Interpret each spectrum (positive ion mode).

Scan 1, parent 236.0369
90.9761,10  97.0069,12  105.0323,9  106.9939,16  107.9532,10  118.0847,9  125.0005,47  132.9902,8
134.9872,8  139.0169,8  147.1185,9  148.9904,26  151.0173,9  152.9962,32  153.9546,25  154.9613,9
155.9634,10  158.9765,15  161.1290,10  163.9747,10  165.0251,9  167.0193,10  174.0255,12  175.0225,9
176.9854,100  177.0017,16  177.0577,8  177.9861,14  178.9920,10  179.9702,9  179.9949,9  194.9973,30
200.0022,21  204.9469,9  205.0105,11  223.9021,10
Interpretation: Losses from the precursor: C5H7NO3 to 106.9939. Formula: undetermined. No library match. Eluted at 18.9 min.

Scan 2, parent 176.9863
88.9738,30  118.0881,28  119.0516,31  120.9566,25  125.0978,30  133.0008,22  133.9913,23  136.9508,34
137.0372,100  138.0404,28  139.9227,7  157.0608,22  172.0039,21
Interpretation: Formula: undetermined. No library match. Eluted at 18.4 min.

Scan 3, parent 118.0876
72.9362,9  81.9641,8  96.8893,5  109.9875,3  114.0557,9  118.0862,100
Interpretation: Tentative composition C5H12NO2+. Eluted at 18.7 min.

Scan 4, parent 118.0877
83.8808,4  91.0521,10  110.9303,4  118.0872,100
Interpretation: Tentative composition C5H12NO2+. Eluted at 18.6 min.

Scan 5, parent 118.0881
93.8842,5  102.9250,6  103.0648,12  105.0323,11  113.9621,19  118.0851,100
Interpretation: Tentative composition C5H12NO2+. Eluted at 18.8 min.

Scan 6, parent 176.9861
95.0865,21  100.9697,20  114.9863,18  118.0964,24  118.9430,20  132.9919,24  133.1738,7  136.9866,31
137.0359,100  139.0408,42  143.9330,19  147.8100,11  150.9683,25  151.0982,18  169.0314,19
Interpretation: Formula: undetermined. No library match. Eluted at 18.8 min.

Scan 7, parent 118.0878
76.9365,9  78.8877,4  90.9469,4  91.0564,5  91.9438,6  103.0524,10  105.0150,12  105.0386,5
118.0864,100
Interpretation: Tentative composition C5H12NO2+. Eluted at 19.1 min.

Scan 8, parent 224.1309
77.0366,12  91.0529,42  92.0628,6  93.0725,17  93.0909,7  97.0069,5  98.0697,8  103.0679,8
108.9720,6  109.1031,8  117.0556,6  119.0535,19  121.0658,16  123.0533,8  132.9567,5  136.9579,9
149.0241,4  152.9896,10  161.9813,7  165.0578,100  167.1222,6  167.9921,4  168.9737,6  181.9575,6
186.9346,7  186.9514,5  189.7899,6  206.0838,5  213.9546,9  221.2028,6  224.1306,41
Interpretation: Ion formula C12H18NO3+; adduct and structure open. Much of the strong signal is not assigned to this ion. Eluted at 18.4 min.

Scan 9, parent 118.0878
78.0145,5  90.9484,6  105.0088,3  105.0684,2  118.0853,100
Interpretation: Tentative composition C5H12NO2+. Eluted at 18.4 min.

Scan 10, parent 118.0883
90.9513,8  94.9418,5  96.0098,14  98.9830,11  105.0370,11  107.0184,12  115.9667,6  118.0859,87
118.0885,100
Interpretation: Tentative composition C5H12NO2+. This scan alone may not settle the call. Eluted at 18.4 min.

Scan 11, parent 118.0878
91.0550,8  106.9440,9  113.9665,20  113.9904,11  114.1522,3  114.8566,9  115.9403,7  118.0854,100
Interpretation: Tentative composition C5H12NO2+. Eluted at 18.4 min.

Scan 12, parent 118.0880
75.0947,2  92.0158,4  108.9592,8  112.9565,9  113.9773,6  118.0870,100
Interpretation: Tentative composition C5H12NO2+. Eluted at 18.5 min.

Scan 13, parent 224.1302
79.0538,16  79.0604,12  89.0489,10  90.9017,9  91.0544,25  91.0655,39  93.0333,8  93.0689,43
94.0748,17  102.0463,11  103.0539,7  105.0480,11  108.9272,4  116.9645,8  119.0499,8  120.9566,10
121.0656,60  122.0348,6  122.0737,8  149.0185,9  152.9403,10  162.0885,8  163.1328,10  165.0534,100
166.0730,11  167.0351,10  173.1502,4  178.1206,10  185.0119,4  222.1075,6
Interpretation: Losses from the precursor: C3H9N to 165.0534. Candidate ion formulas, none certain: C12H18NO3+ 0.50. The first would be C12H17NO3 as [M+H]+. If C12H18NO3+: fragment formulas: 165.0534 C9H9O3+, 121.0656 C8H9O+, 119.0499 C8H7O+, 103.0539 C8H7+, 93.0689 C7H9+, 93.0333 C6H5O+, 91.0544 C7H7+, 79.0538 C6H7+. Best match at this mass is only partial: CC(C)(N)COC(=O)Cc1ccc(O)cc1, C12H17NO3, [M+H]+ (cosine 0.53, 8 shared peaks). Eluted at 18.9 min.

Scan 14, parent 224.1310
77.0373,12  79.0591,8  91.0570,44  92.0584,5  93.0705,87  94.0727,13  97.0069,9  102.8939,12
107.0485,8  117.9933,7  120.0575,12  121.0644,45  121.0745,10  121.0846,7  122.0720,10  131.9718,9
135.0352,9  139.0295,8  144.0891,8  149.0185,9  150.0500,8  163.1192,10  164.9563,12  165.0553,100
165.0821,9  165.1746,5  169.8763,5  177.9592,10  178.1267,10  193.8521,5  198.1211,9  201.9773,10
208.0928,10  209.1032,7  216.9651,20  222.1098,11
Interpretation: Losses from the precursor: C3H9N to 165.0553. Candidate ion formulas, none certain: C12H18NO3+ 0.75. The first would be C12H17NO3 as [M+H]+. If C12H18NO3+: fragment formulas: 165.0553 C9H9O3+, 121.0846 C5H13O3+, 121.0644 C8H9O+, 107.0485 C7H7O+, 93.0705 C7H9+, 77.0373 C6H5+. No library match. Eluted at 18.7 min.

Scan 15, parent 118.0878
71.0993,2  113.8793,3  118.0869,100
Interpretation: Tentative composition C5H12NO2+. This scan alone may not settle the call. Eluted at 18.3 min.

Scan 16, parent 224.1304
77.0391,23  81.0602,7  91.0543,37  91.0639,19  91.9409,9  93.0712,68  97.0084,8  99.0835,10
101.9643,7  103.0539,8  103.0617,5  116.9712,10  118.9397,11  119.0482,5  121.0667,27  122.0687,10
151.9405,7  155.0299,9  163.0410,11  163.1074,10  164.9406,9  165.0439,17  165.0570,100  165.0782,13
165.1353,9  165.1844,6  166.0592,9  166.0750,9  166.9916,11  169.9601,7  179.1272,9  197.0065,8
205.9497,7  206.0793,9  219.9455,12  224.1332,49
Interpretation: Ion formula C12H18NO3+; adduct and structure open. Estimated probability 0.95. Eluted at 18.6 min.
Annotated peaks: m/z 77.0391 C6H5+ | m/z 91.0543 C7H7+ | m/z 93.0712 C7H9+ | m/z 103.0539 C8H7+ | m/z 119.0482 C8H7O+ | m/z 121.0667 C8H9O+
